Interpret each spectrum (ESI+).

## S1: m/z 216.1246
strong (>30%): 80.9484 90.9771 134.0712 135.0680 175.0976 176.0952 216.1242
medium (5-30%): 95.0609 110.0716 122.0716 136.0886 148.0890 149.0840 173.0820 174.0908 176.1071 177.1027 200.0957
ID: Ion formula C11H14N5+; adduct and structure open. This ion alone may not settle the call. RT 7.6 min.

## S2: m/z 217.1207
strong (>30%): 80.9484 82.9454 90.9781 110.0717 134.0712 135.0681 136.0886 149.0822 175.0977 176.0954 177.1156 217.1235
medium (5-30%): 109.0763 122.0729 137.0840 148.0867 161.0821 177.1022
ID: Small ions: 149.0822 C7H9N4+, 148.0867 C8H10N3+, 134.0712 C7H8N3+, 110.0717 C5H8N3+, 109.0763 C6H9N2+. RT 7.6 min.

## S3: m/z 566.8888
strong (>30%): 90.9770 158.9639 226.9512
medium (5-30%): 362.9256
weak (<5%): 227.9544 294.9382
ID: Likely inorganic or metal-containing ion. RT 7.8 min.

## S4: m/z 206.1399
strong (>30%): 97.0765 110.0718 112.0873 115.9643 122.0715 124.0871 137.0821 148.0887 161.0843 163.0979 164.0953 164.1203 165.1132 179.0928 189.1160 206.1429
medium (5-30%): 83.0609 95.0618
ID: Small ions: 163.0979 C8H11N4+, 124.0871 C6H10N3+, 122.0715 C6H8N3+, 112.0873 C5H10N3+, 97.0765 C5H9N2+, 83.0609 C4H7N2+. RT 7.6 min.

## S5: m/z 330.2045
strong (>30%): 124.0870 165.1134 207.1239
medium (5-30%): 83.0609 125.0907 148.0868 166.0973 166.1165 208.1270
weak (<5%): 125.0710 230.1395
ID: Small ions: 166.0973 C8H12N3O+, 124.0870 C6H10N3+, 83.0609 C4H7N2+. RT 7.7 min.

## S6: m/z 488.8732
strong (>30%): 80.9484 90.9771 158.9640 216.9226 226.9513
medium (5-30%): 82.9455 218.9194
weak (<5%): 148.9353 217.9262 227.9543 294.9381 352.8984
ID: Likely inorganic or metal-containing ion. RT 7.8 min.

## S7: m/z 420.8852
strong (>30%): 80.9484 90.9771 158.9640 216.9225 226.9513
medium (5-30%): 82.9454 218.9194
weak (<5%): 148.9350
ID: Likely inorganic or metal-containing ion. RT 7.8 min.

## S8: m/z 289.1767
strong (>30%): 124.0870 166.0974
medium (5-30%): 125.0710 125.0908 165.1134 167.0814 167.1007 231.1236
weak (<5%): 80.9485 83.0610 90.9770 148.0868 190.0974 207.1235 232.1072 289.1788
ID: Best ion formula, uncertain: C14H21N6O+. This ion alone may not settle the call. RT 7.8 min.
Assigned peaks: 124.0870 = C6H10N3+ loss of C8H11N3O; 125.0710 = C6H9N2O+ loss of C8H12N4; 148.0868 = C8H10N3+ loss of C6H11N3O; 165.1134 = C8H13N4+ loss of C6H8N2O; 166.0974 = C8H12N3O+ loss of C6H9N3; 231.1236 = C12H15N4O+ loss of C2H6N2; 289.1788 = precursor

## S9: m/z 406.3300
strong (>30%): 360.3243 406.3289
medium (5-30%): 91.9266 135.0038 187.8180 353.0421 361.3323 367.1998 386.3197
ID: Best ion formula, uncertain: C23H45NNaO3+. This scan alone may not settle the call. RT 7.6 min.
Assigned peaks: 360.3243 = C22H43NNaO+ loss of CH2O2; 406.3289 = precursor
Ranked candidates for C23H45NO3 [M+Na]+: 11-(dodecanoylamino)undecanoic acid, CCCCCCCCCCCC(=O)NCCCCCCCCCCC(=O)O: 0.06; Serinolamide A, CCCCCCCCCCCCCC=CCCC(=O)N(C)C(CO)COC: 0.03; none of these: 0.91

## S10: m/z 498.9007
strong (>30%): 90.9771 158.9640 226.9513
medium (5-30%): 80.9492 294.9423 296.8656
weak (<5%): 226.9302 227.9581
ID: Reads as salt cluster ion (C7H3O10F6Na6+). RT 7.8 min.

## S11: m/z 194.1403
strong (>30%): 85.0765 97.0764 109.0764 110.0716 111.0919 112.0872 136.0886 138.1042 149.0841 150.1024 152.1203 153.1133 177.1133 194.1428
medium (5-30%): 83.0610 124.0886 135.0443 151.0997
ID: Precursor loses NH3 to 177.1133. Small ions: 153.1133 C7H13N4+, 150.1024 C8H12N3+, 112.0872 C5H10N3+, 111.0919 C6H11N2+, 110.0716 C5H8N3+, 109.0764 C6H9N2+, 97.0764 C5H9N2+, 85.0765 C4H9N2+, 83.0610 C4H7N2+. RT 7.5 min.

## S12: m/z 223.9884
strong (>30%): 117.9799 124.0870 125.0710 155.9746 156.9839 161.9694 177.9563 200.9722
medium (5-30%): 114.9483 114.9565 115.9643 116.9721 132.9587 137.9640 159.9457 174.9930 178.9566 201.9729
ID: Likely inorganic or metal-containing ion. RT 7.8 min.

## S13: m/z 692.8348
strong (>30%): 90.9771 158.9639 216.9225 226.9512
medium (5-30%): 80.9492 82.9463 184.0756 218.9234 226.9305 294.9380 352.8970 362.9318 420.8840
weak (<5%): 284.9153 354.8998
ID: Likely inorganic or metal-containing ion. RT 7.8 min.

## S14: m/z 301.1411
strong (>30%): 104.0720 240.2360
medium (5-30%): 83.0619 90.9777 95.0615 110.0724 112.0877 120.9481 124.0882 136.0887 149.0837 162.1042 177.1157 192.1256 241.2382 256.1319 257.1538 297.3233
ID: Best ion formula, uncertain: C16H22NaO4+. This ion alone may not settle the call. RT 7.5 min.

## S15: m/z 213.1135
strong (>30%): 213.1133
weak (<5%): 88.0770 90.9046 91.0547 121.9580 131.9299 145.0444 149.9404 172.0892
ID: Likely inorganic or metal-containing ion. RT 7.8 min.

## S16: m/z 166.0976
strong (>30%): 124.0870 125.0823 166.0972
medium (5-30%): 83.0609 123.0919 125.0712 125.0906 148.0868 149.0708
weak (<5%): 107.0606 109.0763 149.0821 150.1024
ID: C8H12N3O+; most likely C8H11N3O as [M+H]+. No structure assigned. RT 7.7 min.
Assigned peaks: 83.0609 = C4H7N2+ loss of C4H5NO; 107.0606 = C6H7N2+ loss of C2H5NO; 123.0919 = C7H11N2+ loss of HNCO; 124.0870 = C6H10N3+ loss of C2H2O; 125.0712 = C6H9N2O+ loss of C2H3N; 148.0868 = C8H10N3+ loss of H2O; 149.0708 = C8H9N2O+ loss of NH3; 166.0972 = precursor
Ranked candidates for C8H11N3O [M+H]+: N-(2,5-dimethylpyrimidin-4-yl)acetamide, CC(=O)Nc1nc(C)ncc1C (in silico): 0.09; CC(=O)Nc1cnc(C)nc1C (in silico): 0.04; CC(=O)Nc1nc(C)cnc1C (in silico): 0.04; none of these: 0.83

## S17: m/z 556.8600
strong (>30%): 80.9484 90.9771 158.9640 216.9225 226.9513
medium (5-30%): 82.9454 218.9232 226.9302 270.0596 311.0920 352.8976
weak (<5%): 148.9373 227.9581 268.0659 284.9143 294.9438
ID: Likely inorganic or metal-containing ion. RT 7.8 min.

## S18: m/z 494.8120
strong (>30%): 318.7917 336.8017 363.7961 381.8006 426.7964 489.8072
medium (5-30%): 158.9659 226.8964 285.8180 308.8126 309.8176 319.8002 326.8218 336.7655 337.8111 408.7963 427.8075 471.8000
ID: Likely inorganic or metal-containing ion. RT 7.6 min.

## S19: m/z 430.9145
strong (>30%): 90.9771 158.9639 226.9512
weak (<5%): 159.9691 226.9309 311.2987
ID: Reads as salt cluster ion (C6H6O12Na7+). RT 7.7 min.

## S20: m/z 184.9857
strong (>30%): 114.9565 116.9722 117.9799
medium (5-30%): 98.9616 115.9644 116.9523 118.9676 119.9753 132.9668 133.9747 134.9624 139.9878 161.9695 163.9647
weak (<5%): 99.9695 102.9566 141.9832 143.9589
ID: Likely inorganic or metal-containing ion. RT 7.8 min.

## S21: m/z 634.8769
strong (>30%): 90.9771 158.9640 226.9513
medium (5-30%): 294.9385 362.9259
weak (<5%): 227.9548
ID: Likely inorganic or metal-containing ion. RT 7.8 min.

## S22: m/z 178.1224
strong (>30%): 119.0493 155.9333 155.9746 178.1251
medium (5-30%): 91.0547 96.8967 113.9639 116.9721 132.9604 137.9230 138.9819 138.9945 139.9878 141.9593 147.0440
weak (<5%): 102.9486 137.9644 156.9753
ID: Precursor loses C3H9N to 119.0493. Small ions: 91.0547 C7H7+. RT 7.8 min.

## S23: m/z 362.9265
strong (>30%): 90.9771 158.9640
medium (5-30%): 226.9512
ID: Reads as salt cluster ion (C5H5O10Na6+). RT 7.8 min.

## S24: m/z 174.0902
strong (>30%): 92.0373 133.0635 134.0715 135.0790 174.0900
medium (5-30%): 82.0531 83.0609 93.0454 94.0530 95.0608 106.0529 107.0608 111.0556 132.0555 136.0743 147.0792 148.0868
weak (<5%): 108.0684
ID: Small ions: 134.0715 C7H8N3+, 132.0555 C7H6N3+, 107.0608 C6H7N2+. RT 7.5 min.

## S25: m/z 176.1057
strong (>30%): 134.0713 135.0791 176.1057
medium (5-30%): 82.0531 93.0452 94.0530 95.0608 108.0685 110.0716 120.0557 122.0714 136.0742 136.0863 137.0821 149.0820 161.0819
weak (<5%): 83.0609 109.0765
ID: Small ions: 137.0821 C6H9N4+, 134.0713 C7H8N3+, 122.0714 C6H8N3+, 120.0557 C6H6N3+, 110.0716 C5H8N3+. RT 7.6 min.

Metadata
Sample origin: Homo sapiens
Instrument: Q Exactive
Study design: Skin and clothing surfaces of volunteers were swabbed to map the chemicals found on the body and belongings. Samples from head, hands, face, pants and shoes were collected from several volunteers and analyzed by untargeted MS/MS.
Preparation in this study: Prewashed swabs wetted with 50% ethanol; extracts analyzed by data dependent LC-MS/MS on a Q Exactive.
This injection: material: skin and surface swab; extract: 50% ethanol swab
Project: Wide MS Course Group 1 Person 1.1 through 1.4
